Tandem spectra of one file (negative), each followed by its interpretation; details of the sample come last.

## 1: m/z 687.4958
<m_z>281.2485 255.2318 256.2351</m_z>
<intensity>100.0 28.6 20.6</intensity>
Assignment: Ion C38H72O8P-, likely [M-H]- of C38H73O8P; structure open. Class: Glycerophospholipids. Estimated probability 1.00. RT 634 s. Collision energy 30.
Possible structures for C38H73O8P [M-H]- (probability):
- CCCCCCC=CCCCCCCCCCC(=O)OC(COC(=O)CCCCCCCCCCCCCCC)COP(=O)(O)OC: 0.30
- CCCCCCCCC=CCCCCCCCC(=O)OCC(COP(=O)(O)OC)OC(=O)CCCCCCCCCCCCCCC (in silico): 0.05
- other: 0.65
Peaks:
- 255.2318: C16H31O2-
- 281.2485: C18H33O2-

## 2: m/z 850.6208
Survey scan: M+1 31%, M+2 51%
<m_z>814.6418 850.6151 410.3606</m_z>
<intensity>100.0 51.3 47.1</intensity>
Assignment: A weak lead: HexCer 40:1;O4, C46H89NO10, [M+Cl]-. Another ion of the same compound would help confirm this. Estimated probability 0.58. RT 635 s. Collision energy 30.
Peaks:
- 814.6418: C46H88NO10- (loss of HCl)
- 850.6151: C46H89ClNO10- (precursor)

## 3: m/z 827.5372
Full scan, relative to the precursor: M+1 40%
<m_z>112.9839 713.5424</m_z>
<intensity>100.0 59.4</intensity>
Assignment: Tentative composition C50H77NaO6P-. Another ion of the same compound would help confirm this. Much of the strong signal is not assigned to this ion. RT 635 s. Collision energy 30.

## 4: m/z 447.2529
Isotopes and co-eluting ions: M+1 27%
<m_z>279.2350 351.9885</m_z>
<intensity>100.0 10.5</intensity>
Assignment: Composition C22H40O7P-; not identified further. This scan alone may not settle the call. RT 635 s. Collision energy 30.

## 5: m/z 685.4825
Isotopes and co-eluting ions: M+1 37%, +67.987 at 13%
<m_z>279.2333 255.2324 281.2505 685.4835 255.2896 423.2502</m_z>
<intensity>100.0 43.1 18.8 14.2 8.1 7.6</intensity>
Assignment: Ion C38H70O8P-, likely [M-H]- of C38H71O8P; structure open. Class: Glycerophospholipids. This scan alone may not settle the call. Estimated probability 0.91. RT 636 s. Collision energy 30.
Possible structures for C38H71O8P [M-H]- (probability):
- CCCCCC=CCC=CCCCCCCCC(=O)OC(COC(=O)CCCCCCCCCCCCCCC)COP(=O)(O)OC: 0.27
- CCCCCC=CCC=CCCCCCCCC(=O)OCC(COP(=O)(O)OC)OC(=O)CCCCCCCCCCCCCCC (in silico): 0.03
- other: 0.70
Peaks:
- 255.2324: C16H31O2-
- 279.2333: C18H31O2-
- 423.2502: C20H40O7P-
- 685.4835: C38H70O8P- (precursor)

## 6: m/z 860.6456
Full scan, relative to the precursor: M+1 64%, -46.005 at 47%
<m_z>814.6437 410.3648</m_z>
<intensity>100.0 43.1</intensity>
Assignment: Composition C47H90NO12-; not identified further. RT 638 s. Collision energy 30.

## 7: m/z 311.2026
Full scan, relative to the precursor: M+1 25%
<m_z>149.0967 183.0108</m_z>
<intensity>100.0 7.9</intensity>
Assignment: Ion C21H27O2-, likely [M-H]- of C21H28O2; structure open. Class: Benzene and substituted derivatives. Estimated probability 0.78. RT 639 s. Collision energy 30.
Possible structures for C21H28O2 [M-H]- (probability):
- 2-[(3,5-diethyl-2-hydroxyphenyl)methyl]-4,6-diethylphenol, CCc1cc(CC)c(O)c(Cc2cc(CC)cc(CC)c2O)c1: 0.10
- Cc1cc(Cc2cc(C)c(C(C)C)cc2O)c(O)cc1C(C)C: 0.07
- 2-tert-butyl-6-[(3-tert-butyl-2-hydroxyphenyl)methyl]phenol, CC(C)(C)c1cccc(Cc2cccc(C(C)(C)C)c2O)c1O: 0.06
- 4-tert-butyl-2-[(5-tert-butyl-2-hydroxyphenyl)methyl]phenol, CC(C)(C)c1ccc(O)c(Cc2cc(C(C)(C)C)ccc2O)c1: 0.06
- other: 0.71
Peaks:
- 149.0967: C10H13O-

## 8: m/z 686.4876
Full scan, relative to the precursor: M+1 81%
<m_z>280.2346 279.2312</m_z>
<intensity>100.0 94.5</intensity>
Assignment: Composition C38H70O8P-; not identified further. The selected precursor is its M+1 isotope peak. RT 639 s. Collision energy 30.

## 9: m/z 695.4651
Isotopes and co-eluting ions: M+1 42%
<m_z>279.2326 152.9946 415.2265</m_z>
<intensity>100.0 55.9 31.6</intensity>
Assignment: Composition C39H68O8P-; not identified further. Estimated probability 0.99. RT 640 s. Collision energy 30.
Peaks:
- 279.2326: C18H31O2-
- 415.2265: C21H36O6P-

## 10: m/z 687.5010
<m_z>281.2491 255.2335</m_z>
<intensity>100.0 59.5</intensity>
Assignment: Ion C38H72O8P-, likely [M-H]- of C38H73O8P; structure open. Estimated probability 1.00. RT 641 s. Collision energy 30.
Possible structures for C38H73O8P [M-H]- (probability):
- CCCCCCC=CCCCCCCCCCC(=O)OC(COC(=O)CCCCCCCCCCCCCCC)COP(=O)(O)OC: 0.30
- CCCCCCCCC=CCCCCCCCC(=O)OCC(COP(=O)(O)OC)OC(=O)CCCCCCCCCCCCCCC (in silico): 0.05
- other: 0.65
Peaks:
- 255.2335: C16H31O2-
- 281.2491: C18H33O2-

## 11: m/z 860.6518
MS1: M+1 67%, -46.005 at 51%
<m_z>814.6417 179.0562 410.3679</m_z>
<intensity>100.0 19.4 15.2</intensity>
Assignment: Composition C47H90NO12-; not identified further. Estimated probability 1.00. RT 644 s. Collision energy 30.
Peaks:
- 179.0562: C6H11O6-
- 814.6417: C46H88NO10- (loss of CH2O2)

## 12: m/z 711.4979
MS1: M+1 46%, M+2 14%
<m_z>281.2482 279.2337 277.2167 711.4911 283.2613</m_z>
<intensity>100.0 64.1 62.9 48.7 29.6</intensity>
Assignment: Ion C40H72O8P-, likely [M-H]- of C40H73O8P; structure open. Class: Glycerophospholipids. Estimated probability 0.98. RT 645 s. Collision energy 30.
Possible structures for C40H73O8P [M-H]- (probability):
- CCC=CCC=CCC=CCCCCCCCC(=O)OC(COC(=O)CCCCCCCCCCCCCCCCC)COP(=O)(O)OC: 0.30
- other: 0.70
Peaks:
- 277.2167: C18H29O2-
- 281.2482: C18H33O2-
- 711.4911: C40H72O8P- (precursor)

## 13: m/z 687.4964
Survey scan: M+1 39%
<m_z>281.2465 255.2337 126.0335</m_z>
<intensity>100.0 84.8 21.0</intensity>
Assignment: Tentative composition C38H72O8P-. This scan alone may not settle the call. RT 645 s. Collision energy 30.

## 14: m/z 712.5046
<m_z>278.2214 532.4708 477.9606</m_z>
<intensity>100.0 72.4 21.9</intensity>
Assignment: Tentative composition C40H72O8P-. The selected precursor is its M+1 isotope peak. RT 645 s. Collision energy 30.

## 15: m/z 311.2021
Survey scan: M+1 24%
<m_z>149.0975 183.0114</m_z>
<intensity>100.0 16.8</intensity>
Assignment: Ion C21H27O2-, likely [M-H]- of C21H28O2; structure open. Class: Benzene and substituted derivatives. Estimated probability 0.78. RT 649 s. Collision energy 30.
Possible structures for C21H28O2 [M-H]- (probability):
- 2-[(3,5-diethyl-2-hydroxyphenyl)methyl]-4,6-diethylphenol, CCc1cc(CC)c(O)c(Cc2cc(CC)cc(CC)c2O)c1: 0.10
- Cc1cc(Cc2cc(C)c(C(C)C)cc2O)c(O)cc1C(C)C: 0.07
- 2-tert-butyl-6-[(3-tert-butyl-2-hydroxyphenyl)methyl]phenol, CC(C)(C)c1cccc(Cc2cccc(C(C)(C)C)c2O)c1O: 0.06
- 4-tert-butyl-2-[(5-tert-butyl-2-hydroxyphenyl)methyl]phenol, CC(C)(C)c1ccc(O)c(Cc2cc(C(C)(C)C)ccc2O)c1: 0.06
- other: 0.71
Peaks:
- 149.0975: C10H13O-

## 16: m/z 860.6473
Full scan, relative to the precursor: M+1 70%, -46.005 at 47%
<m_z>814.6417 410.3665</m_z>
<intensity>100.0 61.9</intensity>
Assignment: Composition C47H90NO12-; not identified further. Estimated probability 1.00. RT 649 s. Collision energy 30.
Peaks:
- 814.6417: C46H88NO10- (loss of CH2O2)

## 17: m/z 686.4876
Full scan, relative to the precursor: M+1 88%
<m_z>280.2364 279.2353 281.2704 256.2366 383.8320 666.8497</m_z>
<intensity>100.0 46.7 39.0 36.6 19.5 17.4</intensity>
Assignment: Composition C38H70O8P-; not identified further. The selected precursor is its M+1 isotope peak. RT 651 s. Collision energy 30.

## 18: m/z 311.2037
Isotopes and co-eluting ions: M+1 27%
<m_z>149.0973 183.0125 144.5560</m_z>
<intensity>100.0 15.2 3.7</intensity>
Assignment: Ion C21H27O2-, likely [M-H]- of C21H28O2; structure open. Class: Benzene and substituted derivatives. Estimated probability 0.78. RT 651 s. Collision energy 30.
Possible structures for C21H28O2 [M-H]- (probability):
- 2-[(3,5-diethyl-2-hydroxyphenyl)methyl]-4,6-diethylphenol, CCc1cc(CC)c(O)c(Cc2cc(CC)cc(CC)c2O)c1: 0.10
- Cc1cc(Cc2cc(C)c(C(C)C)cc2O)c(O)cc1C(C)C: 0.07
- 2-tert-butyl-6-[(3-tert-butyl-2-hydroxyphenyl)methyl]phenol, CC(C)(C)c1cccc(Cc2cccc(C(C)(C)C)c2O)c1O: 0.06
- 4-tert-butyl-2-[(5-tert-butyl-2-hydroxyphenyl)methyl]phenol, CC(C)(C)c1ccc(O)c(Cc2cc(C(C)(C)C)ccc2O)c1: 0.06
- other: 0.71
Peaks:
- 149.0973: C10H13O-

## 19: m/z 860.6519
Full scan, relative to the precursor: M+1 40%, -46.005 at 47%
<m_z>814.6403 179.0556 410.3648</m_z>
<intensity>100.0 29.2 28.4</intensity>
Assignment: Composition C47H90NO12-; not identified further. Class: Sphingolipids. Estimated probability 1.00. RT 655 s. Collision energy 30.
Peaks:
- 179.0556: C6H11O6-
- 410.3648: C25H48NO3-
- 814.6403: C46H88NO10- (loss of CH2O2)

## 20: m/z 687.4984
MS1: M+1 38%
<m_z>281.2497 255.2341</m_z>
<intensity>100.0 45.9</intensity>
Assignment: Composition C38H72O8P-; not identified further. RT 655 s. Collision energy 30.

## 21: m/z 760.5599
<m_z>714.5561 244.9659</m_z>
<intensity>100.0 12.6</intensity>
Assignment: Composition C41H78NO11-; not identified further. This scan alone may not settle the call. RT 656 s. Collision energy 30.

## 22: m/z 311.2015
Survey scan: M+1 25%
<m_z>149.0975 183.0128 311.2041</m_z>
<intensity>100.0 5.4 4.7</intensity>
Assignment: Ion C21H27O2-, likely [M-H]- of C21H28O2; structure open. Class: Benzene and substituted derivatives. Estimated probability 0.78. RT 659 s. Collision energy 30.
Possible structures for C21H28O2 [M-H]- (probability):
- 2-[(3,5-diethyl-2-hydroxyphenyl)methyl]-4,6-diethylphenol, CCc1cc(CC)c(O)c(Cc2cc(CC)cc(CC)c2O)c1: 0.10
- Cc1cc(Cc2cc(C)c(C(C)C)cc2O)c(O)cc1C(C)C: 0.07
- 2-tert-butyl-6-[(3-tert-butyl-2-hydroxyphenyl)methyl]phenol, CC(C)(C)c1cccc(Cc2cccc(C(C)(C)C)c2O)c1O: 0.06
- 4-tert-butyl-2-[(5-tert-butyl-2-hydroxyphenyl)methyl]phenol, CC(C)(C)c1ccc(O)c(Cc2cc(C(C)(C)C)ccc2O)c1: 0.06
- other: 0.71
Peaks:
- 149.0975: C10H13O-
- 311.2041: C21H27O2- (precursor)

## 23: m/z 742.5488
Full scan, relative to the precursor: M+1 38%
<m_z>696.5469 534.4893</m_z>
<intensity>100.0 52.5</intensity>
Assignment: Composition C41H76NO10-; not identified further. This scan alone may not settle the call. RT 663 s. Collision energy 30.

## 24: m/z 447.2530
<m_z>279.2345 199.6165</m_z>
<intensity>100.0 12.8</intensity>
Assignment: Composition C22H40O7P-; not identified further. This scan alone may not settle the call. RT 666 s. Collision energy 30.

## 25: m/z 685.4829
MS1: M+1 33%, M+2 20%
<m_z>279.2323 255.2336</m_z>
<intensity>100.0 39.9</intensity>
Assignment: Ion C38H70O8P-, likely [M-H]- of C38H71O8P; structure open. Class: Glycerophospholipids. Estimated probability 0.98. RT 667 s. Collision energy 30.
Possible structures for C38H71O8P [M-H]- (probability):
- CCCCCC=CCC=CCCCCCCCC(=O)OC(COC(=O)CCCCCCCCCCCCCCC)COP(=O)(O)OC: 0.30
- CCCCCC=CCC=CCCCCCCCC(=O)OCC(COP(=O)(O)OC)OC(=O)CCCCCCCCCCCCCCC (in silico): 0.04
- other: 0.66
Peaks:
- 255.2336: C16H31O2-
- 279.2323: C18H31O2-

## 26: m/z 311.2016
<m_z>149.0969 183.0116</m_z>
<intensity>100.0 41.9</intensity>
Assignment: Ion C21H27O2-, likely [M-H]- of C21H28O2; structure open. Class: Benzene and substituted derivatives. Estimated probability 0.78. RT 669 s. Collision energy 30.
Possible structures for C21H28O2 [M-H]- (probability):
- 2-[(3,5-diethyl-2-hydroxyphenyl)methyl]-4,6-diethylphenol, CCc1cc(CC)c(O)c(Cc2cc(CC)cc(CC)c2O)c1: 0.10
- Cc1cc(Cc2cc(C)c(C(C)C)cc2O)c(O)cc1C(C)C: 0.07
- 2-tert-butyl-6-[(3-tert-butyl-2-hydroxyphenyl)methyl]phenol, CC(C)(C)c1cccc(Cc2cccc(C(C)(C)C)c2O)c1O: 0.06
- 4-tert-butyl-2-[(5-tert-butyl-2-hydroxyphenyl)methyl]phenol, CC(C)(C)c1ccc(O)c(Cc2cc(C(C)(C)C)ccc2O)c1: 0.06
- other: 0.71
Peaks:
- 149.0969: C10H13O-

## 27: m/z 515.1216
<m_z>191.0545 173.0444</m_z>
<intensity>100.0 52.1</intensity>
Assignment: Composition C25H23O12-; not identified further. This scan alone may not settle the call. RT 677 s. Collision energy 30.

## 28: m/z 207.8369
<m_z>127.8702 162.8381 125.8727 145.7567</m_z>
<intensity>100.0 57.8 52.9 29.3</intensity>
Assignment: Likely inorganic or metal-containing ion. Estimated probability 0.80. RT 688 s. Collision energy 30.

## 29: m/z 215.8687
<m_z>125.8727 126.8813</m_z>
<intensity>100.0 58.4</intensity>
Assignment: Likely inorganic or metal-containing ion. Estimated probability 0.80. RT 689 s. Collision energy 30.

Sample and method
Source: Ipomoea batatas
MS platform: Shimadzu LCMS-9030
Sample: material: leaves; strain: Atacama; method: reversed-phase C18, negative mode, Shimadzu LCMS-9030 qTOF; extract: 80% methanol; number: 4; sample source: leaves Biological Replication
Dataset: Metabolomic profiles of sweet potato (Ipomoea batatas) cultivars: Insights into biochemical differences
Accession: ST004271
